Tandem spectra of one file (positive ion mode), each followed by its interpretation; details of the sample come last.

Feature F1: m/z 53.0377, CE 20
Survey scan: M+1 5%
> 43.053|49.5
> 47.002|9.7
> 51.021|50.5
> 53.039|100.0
Ion formula C4H5+; adduct and structure open. May be an in-source fragment. Retention time: 421 s.

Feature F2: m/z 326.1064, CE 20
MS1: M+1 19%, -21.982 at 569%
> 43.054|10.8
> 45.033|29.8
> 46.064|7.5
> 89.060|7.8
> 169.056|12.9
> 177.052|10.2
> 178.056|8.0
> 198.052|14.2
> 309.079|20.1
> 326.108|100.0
[M+Na]+ of C15H17N3O4; best candidate, uncertain: indol-3-ylacetylglutamine, NC(=O)CCC(NC(=O)Cc1c[nH]c2ccccc12)C(=O)O. Class: Carboxylic acids and derivatives. This ion alone may not settle the call. Retention time: 434 s.
Peaks: m/z 326.108 C15H17N3NaO4+ precursor; m/z 178.056 C6H9N3NaO2+ (C9H8O2 lost); m/z 169.056 C5H10N2NaO3+ (C10H7NO lost); m/z 46.064 C2H8N+; m/z 45.033 C2H5O+; m/z 43.054 C3H7+

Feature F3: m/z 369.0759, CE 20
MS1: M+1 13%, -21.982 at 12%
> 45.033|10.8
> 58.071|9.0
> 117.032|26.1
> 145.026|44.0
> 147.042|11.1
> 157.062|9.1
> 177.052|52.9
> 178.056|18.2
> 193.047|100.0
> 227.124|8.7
Precursor loses C6H8O6 to 193.047. Small ions: 45.033 C2H5O+. Formula candidates: C12H21N2O7S2+ (93% of fragment height). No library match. Retention time: 436 s.

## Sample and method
Sample origin: Homo sapiens
Mass spectrometer: Bruker TIMS tof MS
Run details: extract: FASP filtrate; material: urine; sample source: Urine; factor: Metabolite peak Area
Dataset: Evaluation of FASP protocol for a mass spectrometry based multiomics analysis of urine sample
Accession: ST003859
